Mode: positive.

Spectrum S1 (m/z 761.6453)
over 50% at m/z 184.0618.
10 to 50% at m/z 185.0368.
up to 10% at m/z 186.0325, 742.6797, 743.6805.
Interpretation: Best ion formula, uncertain: C43H88N2O6P+. What was isolated is the M+2 isotope of that ion. RT 22.0 min.

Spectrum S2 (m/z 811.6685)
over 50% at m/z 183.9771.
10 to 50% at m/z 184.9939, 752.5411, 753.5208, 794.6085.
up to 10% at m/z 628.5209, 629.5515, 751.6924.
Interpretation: Best ion formula, uncertain: C47H92N2O6P+. This scan alone may not settle the call. Much of the strong signal is not assigned to this ion. RT 22.0 min.

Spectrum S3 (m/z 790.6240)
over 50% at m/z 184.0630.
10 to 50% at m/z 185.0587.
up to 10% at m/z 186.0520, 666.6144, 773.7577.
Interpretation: Best ion formula, uncertain: C44H87NO8P+. What was isolated is the M+2 isotope of that ion. RT 22.0 min.

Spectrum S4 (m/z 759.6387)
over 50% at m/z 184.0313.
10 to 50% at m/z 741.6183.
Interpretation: Probably PE-Cer 41:1;O2, C43H87N2O6P, as [M+H]+. RT 22.1 min.

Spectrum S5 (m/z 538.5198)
over 50% at m/z 282.2804 [C18H36NO+].
10 to 50% at m/z 300.2750, 310.3126.
up to 10% at m/z 254.2807, 328.3239.
Interpretation: Tentatively the lipid Cer 34:1;O2 (C34H67NO3, [M+H]+). RT 22.2 min.

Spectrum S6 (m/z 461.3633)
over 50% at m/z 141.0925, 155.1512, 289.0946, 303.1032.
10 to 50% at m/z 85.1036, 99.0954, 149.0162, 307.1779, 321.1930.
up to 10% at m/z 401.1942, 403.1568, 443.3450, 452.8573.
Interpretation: Composition C29H49O4+; not identified further. This scan alone may not settle the call. Much of the strong signal is not assigned to this ion. RT 22.2 min.

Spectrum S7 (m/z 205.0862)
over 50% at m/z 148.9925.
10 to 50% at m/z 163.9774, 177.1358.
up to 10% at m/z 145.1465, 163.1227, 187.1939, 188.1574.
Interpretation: Best ion formula, uncertain: C12H13O3+. This scan alone may not settle the call. Much of the strong signal is not assigned to this ion. RT 22.3 min.

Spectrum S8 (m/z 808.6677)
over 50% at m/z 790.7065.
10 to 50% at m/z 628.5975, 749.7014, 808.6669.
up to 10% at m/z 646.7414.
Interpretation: Composition C48H90NO8+; not identified further. This scan alone may not settle the call. Much of the strong signal is not assigned to this ion. RT 22.4 min.

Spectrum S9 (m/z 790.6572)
over 50% at m/z 262.2539 [C18H32N+].
10 to 50% at m/z 250.2539 [C17H32N+], 264.2693 [C18H34N+], 280.2645 [C18H34NO+].
up to 10% at m/z 610.5944, 612.6094 [C42H78NO+], 628.6054.
Interpretation: Tentatively the lipid HexCer 42:3;O2 (C48H89NO8, [M+H-H2O]+). RT 22.4 min.

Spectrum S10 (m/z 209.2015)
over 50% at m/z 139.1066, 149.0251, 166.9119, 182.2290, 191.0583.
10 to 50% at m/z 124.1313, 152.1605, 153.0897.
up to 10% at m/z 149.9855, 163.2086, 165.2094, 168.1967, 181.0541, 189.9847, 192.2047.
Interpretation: Composition C13H25N2+; not identified further. This scan alone may not settle the call. Much of the strong signal is not assigned to this ion. RT 22.4 min.

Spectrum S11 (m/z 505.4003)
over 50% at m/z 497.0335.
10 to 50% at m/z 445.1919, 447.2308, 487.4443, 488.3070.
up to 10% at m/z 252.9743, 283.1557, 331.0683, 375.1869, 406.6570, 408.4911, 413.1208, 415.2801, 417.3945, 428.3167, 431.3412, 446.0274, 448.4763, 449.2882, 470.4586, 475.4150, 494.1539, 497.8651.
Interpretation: Best ion formula, uncertain: C30H53N2O4+. This scan alone may not settle the call. Much of the strong signal is not assigned to this ion. RT 22.5 min.

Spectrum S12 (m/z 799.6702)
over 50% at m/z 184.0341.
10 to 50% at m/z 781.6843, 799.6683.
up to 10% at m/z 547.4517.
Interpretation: Composition C46H92N2O6P+; not identified further. This scan alone may not settle the call. Much of the strong signal is not assigned to this ion. RT 22.6 min.

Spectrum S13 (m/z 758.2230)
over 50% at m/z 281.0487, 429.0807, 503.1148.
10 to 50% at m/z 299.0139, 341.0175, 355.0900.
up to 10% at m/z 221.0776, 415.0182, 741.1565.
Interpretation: Likely siloxane background ion. This scan alone may not settle the call. RT 22.7 min.

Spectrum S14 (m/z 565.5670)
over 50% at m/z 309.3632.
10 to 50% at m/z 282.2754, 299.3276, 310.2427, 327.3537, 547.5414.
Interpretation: Composition C36H73N2O2+; not identified further. This scan alone may not settle the call. Much of the strong signal is not assigned to this ion. RT 22.7 min.

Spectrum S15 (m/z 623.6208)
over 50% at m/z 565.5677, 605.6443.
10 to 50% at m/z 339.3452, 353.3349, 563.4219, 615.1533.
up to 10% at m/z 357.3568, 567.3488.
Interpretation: Likely inorganic or metal-containing ion. This scan alone may not settle the call. RT 22.7 min.

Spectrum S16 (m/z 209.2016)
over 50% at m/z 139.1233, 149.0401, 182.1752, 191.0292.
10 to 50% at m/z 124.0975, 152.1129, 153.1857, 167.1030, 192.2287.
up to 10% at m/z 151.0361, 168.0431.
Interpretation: Composition C13H25N2+; not identified further. This scan alone may not settle the call. Much of the strong signal is not assigned to this ion. RT 22.8 min.

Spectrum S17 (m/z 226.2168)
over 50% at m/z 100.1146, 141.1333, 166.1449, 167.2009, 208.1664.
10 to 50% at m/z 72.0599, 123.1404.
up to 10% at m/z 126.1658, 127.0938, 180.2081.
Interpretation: Best ion formula, uncertain: C14H28NO+. This scan alone may not settle the call. Much of the strong signal is not assigned to this ion. RT 22.9 min.

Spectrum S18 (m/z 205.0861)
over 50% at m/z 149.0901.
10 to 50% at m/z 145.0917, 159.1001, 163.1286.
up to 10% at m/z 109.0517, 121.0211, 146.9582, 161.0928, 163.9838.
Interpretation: Best ion formula, uncertain: C12H13O3+. This scan alone may not settle the call. Much of the strong signal is not assigned to this ion. RT 22.9 min.

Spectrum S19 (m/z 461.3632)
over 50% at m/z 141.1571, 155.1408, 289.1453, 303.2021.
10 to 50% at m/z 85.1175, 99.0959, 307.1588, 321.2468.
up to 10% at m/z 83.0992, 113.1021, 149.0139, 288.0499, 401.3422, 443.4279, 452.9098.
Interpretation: Composition C29H49O4+; not identified further. This scan alone may not settle the call. Much of the strong signal is not assigned to this ion. RT 23.0 min.

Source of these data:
MS platform: LTQ Velos ETD
Preparation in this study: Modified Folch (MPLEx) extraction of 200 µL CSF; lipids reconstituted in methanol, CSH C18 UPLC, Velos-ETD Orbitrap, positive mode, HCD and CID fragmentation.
Run type: pooled QC
Method: lipidomics LC-MS/MS positive mode
Data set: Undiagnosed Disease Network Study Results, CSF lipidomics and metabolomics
